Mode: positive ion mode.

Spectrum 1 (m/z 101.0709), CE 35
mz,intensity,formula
59.0603,100,C2H7N2+ loss of C2H2O
60.0443,12,C2H6NO+ loss of C2H3N
101.0709,33,C4H9N2O+ (precursor)
ID: C4H9N2O+; most likely C4H8N2O as [M+H]+. No structure assigned. Confidence 0.82. Eluted at 14.1 min.
Structure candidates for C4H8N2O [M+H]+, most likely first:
N-(1-aminoethylidene)acetamide, CC(=O)N=C(C)N, p=20%
N-(methyliminomethyl)acetamide, CN=CNC(C)=O, p=5%
none of these, p=75%

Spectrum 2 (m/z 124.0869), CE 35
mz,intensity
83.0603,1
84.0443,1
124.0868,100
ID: Composition C6H10N3+; not identified further. This scan alone may not settle the call. Eluted at 14.1 min.

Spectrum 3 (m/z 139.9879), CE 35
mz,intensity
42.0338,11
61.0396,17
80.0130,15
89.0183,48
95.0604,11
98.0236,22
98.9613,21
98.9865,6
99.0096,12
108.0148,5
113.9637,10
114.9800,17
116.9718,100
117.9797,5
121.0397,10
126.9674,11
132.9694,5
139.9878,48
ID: Fragments with one fitting formula: 80.0130 C4H2NO+. No confident formula. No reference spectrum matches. Eluted at 14.1 min.

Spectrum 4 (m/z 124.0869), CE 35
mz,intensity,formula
42.0338,4,C2H4N+ loss of C4H6N2
83.0603,1,C4H7N2+ loss of C2H3N
124.0868,100,C6H10N3+ (precursor)
ID: Composition C6H10N3+; not identified further. Confidence 0.98. Eluted at 14.0 min.

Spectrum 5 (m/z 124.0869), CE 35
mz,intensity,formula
42.0338,4,C2H4N+ loss of C4H6N2
83.0604,1,C4H7N2+ loss of C2H3N
124.0868,100,C6H10N3+ (precursor)
ID: Composition C6H10N3+; not identified further. Confidence 0.98. Eluted at 14.1 min.

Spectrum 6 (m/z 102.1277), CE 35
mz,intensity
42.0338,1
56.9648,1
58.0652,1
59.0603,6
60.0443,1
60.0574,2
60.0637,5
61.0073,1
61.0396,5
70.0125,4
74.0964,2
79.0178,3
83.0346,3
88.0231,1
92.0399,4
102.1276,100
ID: Ion formula probably C6H16N+. This scan alone may not settle the call. Eluted at 14.1 min.

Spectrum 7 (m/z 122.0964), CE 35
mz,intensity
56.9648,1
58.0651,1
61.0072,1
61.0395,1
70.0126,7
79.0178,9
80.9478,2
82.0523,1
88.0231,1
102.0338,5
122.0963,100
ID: Ion formula probably C8H12N+. The call may need more than this one scan. Eluted at 14.1 min.

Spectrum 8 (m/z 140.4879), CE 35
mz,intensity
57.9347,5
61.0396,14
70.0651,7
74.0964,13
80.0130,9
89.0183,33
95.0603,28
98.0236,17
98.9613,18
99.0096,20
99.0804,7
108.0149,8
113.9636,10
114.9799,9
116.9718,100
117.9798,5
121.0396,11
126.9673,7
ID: No confident formula. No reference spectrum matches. Eluted at 14.1 min.

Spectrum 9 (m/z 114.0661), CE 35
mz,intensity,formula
44.0495,12,C2H6N+ loss of C2H2N2O
86.0712,6,C3H8N3+ loss of CO
114.0661,100,C4H8N3O+ (precursor)
ID: [M+H]+ of C4H7N3O, probably Creatinine, CN1CC(=O)NC1=N. Confidence 0.85. Eluted at 14.1 min.
Structure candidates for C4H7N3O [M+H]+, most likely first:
Creatinine, CN1CC(=O)NC1=N, p=85%
none of these, p=15%

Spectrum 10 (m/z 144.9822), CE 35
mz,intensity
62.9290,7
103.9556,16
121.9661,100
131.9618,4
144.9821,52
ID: Reads as inorganic or metal-containing ion. Confidence 0.80. Eluted at 14.1 min.

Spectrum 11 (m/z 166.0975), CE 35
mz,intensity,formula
84.9596,73,
120.0807,8,
124.0868,99,C6H10N3+ loss of C2H2O
125.0708,12,C6H9N2O+ loss of C2H3N
125.0902,7,
125.9862,19,
166.0973,100,C8H12N3O+ (precursor)
ID: C8H12N3O+; most likely C8H11N3O as [M+H]+. No structure assigned. Confidence 0.77. Eluted at 14.1 min.

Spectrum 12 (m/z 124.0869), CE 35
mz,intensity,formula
42.0338,3,C2H4N+ loss of C4H6N2
83.0603,1,C4H7N2+ loss of C2H3N
124.0868,100,C6H10N3+ (precursor)
ID: Composition C6H10N3+; not identified further. Confidence 0.98. Eluted at 14.1 min.

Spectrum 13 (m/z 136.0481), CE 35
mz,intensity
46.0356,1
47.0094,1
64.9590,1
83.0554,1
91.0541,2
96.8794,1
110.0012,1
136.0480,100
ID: Composition C4H7N3NaO+; not identified further. This ion alone may not settle the call. Eluted at 14.1 min.

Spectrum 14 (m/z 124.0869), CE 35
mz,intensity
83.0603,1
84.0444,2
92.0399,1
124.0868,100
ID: Ion formula probably C6H10N3+. Eluted at 14.1 min.

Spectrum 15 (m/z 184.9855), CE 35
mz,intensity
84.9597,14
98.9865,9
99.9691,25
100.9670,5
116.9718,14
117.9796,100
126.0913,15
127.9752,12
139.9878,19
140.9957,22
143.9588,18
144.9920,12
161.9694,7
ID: Reads as inorganic or metal-containing ion. Confidence 0.80. Eluted at 14.1 min.

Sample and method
Acquired on: Thermo Orbitrap Exploris 480
Run type: pooled QC
This injection: material: Urine; chromatography: Reversed phase; ACQUITY UPLC HSS C18 (100 x 2.1mm,1.8um)
Dataset: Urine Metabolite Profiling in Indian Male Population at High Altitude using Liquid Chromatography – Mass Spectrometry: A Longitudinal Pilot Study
